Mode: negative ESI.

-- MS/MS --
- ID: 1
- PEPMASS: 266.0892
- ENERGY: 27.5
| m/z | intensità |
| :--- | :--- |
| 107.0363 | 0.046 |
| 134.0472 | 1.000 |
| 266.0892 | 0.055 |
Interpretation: [M-H]- of C10H13N5O4, probably Adenosine, Nc1ncnc2c1ncn2C1OC(CO)C(O)C1O. Confidence 0.78.
Fragment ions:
134.0472 = C5H4N5- deprotonated adenine
266.0892 = C10H12N5O4- (precursor)
Ranked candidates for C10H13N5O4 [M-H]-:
Adenosine, Nc1ncnc2c1ncn2C1OC(CO)C(O)C1O 0.78
something else 0.22

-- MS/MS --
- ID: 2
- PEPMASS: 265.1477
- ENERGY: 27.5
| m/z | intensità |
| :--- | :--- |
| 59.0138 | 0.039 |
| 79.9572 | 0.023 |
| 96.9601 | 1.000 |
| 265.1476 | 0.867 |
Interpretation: Likely Dodecyl sulfate, CCCCCCCCCCCCOS(=O)(=O)O or a close isomer (C12H26O4S, [M-H]-). Likely class: Organic sulfuric acids and derivatives. Confidence 0.80.
Fragment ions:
96.9601 = HO4S-
265.1476 = C12H25O4S- (precursor)
Ranked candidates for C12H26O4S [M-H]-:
Dodecyl sulfate, CCCCCCCCCCCCOS(=O)(=O)O 0.80
something else 0.20

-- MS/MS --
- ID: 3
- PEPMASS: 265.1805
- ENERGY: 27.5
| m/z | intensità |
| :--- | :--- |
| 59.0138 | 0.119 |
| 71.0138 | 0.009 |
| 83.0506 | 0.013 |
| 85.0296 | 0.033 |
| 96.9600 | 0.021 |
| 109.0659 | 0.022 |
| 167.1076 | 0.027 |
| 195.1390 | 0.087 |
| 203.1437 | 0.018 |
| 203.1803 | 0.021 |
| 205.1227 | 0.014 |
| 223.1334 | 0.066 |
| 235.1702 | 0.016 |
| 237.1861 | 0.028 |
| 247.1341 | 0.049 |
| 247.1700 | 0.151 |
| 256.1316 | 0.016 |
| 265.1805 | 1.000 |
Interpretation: Ion formula C16H25O3-; adduct and structure open. Confidence 0.99.
Fragment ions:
59.0138 = C2H3O2-
71.0138 = C3H3O2-
83.0506 = C5H7O-
85.0296 = C4H5O2-
109.0659 = C7H9O-
167.1076 = C10H15O2- loss of C6H10O
195.1390 = C12H19O2- loss of C4H6O
203.1803 = C15H23- loss of CH2O3
235.1702 = C15H23O2- loss of CH2O
237.1861 = C15H25O2- loss of CO
265.1805 = C16H25O3- (precursor)

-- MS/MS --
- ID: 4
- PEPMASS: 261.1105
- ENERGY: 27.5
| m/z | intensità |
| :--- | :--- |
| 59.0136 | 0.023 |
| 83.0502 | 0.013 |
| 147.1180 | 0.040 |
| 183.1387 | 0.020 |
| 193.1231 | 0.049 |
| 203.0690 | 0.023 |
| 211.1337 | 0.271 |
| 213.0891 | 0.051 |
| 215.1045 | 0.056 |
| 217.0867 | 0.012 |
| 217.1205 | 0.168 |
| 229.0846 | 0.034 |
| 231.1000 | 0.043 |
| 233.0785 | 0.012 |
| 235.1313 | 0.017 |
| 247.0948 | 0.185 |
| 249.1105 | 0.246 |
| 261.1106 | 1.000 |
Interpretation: Mass differences fit CH2O to 231.1000, CH4O to 229.0846, CO2 to 217.1205, CH2O2 to 215.1045. Low-mass fragments fit 147.1180 C11H15-, 59.0136 C2H3O2-. No confident formula. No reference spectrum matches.

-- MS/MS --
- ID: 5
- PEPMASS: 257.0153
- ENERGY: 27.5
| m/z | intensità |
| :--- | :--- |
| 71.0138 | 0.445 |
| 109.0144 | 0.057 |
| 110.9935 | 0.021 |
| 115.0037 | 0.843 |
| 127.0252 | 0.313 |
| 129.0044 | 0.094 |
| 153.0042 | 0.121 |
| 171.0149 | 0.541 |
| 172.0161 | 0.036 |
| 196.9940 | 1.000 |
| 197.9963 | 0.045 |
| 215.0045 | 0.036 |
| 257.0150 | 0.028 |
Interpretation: Mass differences fit C2H4O2 to 196.9940, C3H2O3 to 171.0149. No confident formula. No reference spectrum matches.

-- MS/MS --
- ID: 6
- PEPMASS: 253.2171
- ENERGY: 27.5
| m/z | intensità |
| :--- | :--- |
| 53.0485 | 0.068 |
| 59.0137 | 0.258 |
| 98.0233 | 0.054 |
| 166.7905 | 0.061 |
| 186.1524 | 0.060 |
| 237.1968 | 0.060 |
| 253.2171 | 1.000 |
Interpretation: Ion C16H29O2-, likely [M-H]- of C16H30O2; structure open.

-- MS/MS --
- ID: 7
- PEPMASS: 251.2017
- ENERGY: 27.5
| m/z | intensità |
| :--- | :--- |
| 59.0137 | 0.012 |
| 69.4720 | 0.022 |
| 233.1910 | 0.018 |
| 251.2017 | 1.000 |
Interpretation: Ion formula C16H27O2-; adduct and structure open. Confidence 1.00.
Fragment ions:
59.0137 = C2H3O2-
233.1910 = C16H25O- loss of H2O
251.2017 = C16H27O2- (precursor)

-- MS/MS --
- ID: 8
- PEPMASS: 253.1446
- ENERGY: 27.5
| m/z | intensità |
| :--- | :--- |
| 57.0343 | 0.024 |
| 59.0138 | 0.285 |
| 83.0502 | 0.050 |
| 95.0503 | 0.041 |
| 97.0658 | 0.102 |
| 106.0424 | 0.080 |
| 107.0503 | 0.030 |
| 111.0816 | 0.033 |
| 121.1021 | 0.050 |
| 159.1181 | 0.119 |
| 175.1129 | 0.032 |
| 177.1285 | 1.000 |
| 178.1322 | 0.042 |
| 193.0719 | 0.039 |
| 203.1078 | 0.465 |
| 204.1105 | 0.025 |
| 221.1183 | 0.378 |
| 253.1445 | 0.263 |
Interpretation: A weak lead: FA 13:3;O2 methyl ester, C14H22O4, [M-H]-. Confidence 0.50.
Fragment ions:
59.0138 = C2H3O2-
83.0502 = C5H7O-
95.0503 = C6H7O-
97.0658 = C6H9O-
121.1021 = C9H13-
159.1181 = C12H15- loss of C2H6O4
177.1285 = C12H17O- loss of C2H4O3
203.1078 = C13H15O2- loss of CH6O2
221.1183 = C13H17O3- loss of CH4O
253.1445 = C14H21O4- (precursor)

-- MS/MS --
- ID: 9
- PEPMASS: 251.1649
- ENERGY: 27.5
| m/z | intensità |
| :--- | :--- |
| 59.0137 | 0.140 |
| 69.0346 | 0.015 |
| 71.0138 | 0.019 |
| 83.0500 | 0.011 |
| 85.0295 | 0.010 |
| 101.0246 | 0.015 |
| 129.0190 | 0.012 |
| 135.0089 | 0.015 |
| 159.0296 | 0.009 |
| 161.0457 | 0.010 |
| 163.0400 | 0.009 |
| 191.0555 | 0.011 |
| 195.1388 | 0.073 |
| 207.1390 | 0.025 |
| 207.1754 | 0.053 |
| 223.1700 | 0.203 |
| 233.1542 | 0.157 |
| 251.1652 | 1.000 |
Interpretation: Ion formula C15H23O3-; adduct and structure open.

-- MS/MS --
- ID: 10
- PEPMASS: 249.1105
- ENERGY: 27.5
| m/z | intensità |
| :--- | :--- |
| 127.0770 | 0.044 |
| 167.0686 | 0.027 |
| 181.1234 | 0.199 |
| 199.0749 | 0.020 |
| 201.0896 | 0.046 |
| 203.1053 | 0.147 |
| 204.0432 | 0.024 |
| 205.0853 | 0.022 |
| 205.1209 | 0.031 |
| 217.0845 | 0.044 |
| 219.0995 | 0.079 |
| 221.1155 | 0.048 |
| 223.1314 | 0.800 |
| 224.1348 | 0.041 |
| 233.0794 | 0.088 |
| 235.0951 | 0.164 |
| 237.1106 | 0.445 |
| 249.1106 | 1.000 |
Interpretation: Mass differences fit CH2O2 to 203.1053. Low-mass fragments fit 127.0770 C7H11O2-. No confident formula. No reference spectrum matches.

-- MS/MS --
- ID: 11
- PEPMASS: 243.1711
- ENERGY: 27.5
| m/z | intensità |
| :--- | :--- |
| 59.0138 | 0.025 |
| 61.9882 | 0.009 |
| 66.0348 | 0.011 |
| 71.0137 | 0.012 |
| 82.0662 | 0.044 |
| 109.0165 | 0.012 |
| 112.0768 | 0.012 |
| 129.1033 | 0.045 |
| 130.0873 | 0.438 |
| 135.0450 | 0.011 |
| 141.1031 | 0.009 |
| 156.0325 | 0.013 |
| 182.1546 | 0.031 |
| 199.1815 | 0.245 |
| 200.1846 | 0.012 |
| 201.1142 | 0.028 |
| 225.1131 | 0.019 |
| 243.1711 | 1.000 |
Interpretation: Ion C12H23N2O3-, likely [M-H]- of C12H24N2O3; structure open. Likely class: Carboxylic acids and derivatives. Confidence 0.97.
Fragment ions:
59.0138 = C2H3O2-
82.0662 = C5H8N-
129.1033 = C6H13N2O-
130.0873 = C6H12NO2-
182.1546 = C11H20NO- loss of CH3NO2
199.1815 = C11H23N2O- loss of CO2
243.1711 = C12H23N2O3- (precursor)
Ranked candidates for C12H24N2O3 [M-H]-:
Leucylleucine, CC(C)CC(N)C(=O)NC(CC(C)C)C(=O)O 0.30
H-Leu-Ile-OH, CCC(C)C(NC(=O)C(N)CC(C)C)C(=O)O 0.13
H-Ile-Leu-OH, CCC(C)C(N)C(=O)NC(CC(C)C)C(=O)O 0.05
Isoleucylisoleucine, CCC(C)C(N)C(=O)NC(C(=O)O)C(C)CC 0.04
something else 0.48

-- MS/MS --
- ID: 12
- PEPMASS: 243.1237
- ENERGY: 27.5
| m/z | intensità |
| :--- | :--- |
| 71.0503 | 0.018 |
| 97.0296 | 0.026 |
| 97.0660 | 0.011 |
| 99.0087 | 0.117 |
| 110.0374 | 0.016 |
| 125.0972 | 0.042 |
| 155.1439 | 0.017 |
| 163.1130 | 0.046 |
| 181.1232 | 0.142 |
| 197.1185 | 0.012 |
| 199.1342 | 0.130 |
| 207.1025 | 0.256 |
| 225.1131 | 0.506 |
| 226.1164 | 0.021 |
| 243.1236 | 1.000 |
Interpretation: Tentatively 4-Oxododecanedioic acid, O=C(O)CCCCCCCC(=O)CCC(=O)O (C12H20O5, [M-H]-). Confidence 0.69.
Fragment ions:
97.0296 = C5H5O2-
99.0087 = C4H3O3-
125.0972 = C8H13O-
163.1130 = C11H15O- loss of CH4O4
181.1232 = C11H17O2- loss of CH2O3
199.1342 = C11H19O3- loss of CO2
207.1025 = C12H15O3- loss of 2 H2O
225.1131 = C12H17O4- loss of H2O
243.1236 = C12H19O5- (precursor)
Ranked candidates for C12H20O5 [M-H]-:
4-Oxododecanedioic acid, O=C(O)CCCCCCCC(=O)CCC(=O)O 0.69
2,3,5,5-tetramethyl-4-oxooctanedioic acid, CC(C(=O)O)C(C)C(=O)C(C)(C)CCC(=O)O 0.04
something else 0.27

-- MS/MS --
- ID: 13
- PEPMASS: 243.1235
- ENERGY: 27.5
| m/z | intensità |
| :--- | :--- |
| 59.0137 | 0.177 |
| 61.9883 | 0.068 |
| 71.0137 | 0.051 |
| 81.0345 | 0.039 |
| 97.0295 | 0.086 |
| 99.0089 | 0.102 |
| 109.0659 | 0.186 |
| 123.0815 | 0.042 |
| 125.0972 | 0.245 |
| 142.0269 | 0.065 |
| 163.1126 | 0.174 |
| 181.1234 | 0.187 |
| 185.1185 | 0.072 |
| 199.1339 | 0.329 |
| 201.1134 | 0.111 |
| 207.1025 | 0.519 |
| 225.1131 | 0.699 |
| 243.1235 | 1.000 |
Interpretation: Tentatively 4-Oxododecanedioic acid, O=C(O)CCCCCCCC(=O)CCC(=O)O (C12H20O5, [M-H]-). Confidence 0.67.
Fragment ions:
59.0137 = C2H3O2-
71.0137 = C3H3O2-
81.0345 = C5H5O-
97.0295 = C5H5O2-
99.0089 = C4H3O3-
109.0659 = C7H9O-
123.0815 = C8H11O-
125.0972 = C8H13O-
163.1126 = C11H15O- loss of CH4O4
181.1234 = C11H17O2- loss of CH2O3
185.1185 = C10H17O3- loss of C2H2O2
199.1339 = C11H19O3- loss of CO2
201.1134 = C10H17O4- loss of C2H2O
207.1025 = C12H15O3- loss of 2 H2O
225.1131 = C12H17O4- loss of H2O
243.1235 = C12H19O5- (precursor)
Ranked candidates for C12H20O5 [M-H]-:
4-Oxododecanedioic acid, O=C(O)CCCCCCCC(=O)CCC(=O)O 0.67
2,3,5,5-tetramethyl-4-oxooctanedioic acid, CC(C(=O)O)C(C)C(=O)C(C)(C)CCC(=O)O 0.04
something else 0.29

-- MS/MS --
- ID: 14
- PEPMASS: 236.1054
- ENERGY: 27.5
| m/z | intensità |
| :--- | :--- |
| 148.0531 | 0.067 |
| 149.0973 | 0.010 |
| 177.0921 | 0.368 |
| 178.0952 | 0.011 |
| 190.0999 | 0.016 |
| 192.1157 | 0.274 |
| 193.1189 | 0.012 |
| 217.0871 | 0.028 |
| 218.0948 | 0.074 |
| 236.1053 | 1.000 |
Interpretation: Mass differences fit H2O to 218.0948, CO2 to 192.1157. No confident formula. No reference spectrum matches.

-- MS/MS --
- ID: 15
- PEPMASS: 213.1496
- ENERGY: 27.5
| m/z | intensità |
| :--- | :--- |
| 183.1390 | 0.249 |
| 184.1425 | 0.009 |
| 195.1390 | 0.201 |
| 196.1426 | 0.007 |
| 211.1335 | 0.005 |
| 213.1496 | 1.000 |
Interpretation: Ion C12H21O3-, likely [M-H]- of C12H22O3; structure open. Confidence 1.00.
Fragment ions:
183.1390 = C11H19O2- loss of CH2O
195.1390 = C12H19O2- loss of H2O
213.1496 = C12H21O3- (precursor)

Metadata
Study organism: Broussonetia papyrifera
Acquired on: Q Exactive
Title: Reference metabolome of Broussonetia papyrifera, several tissues, redundant spectra removed
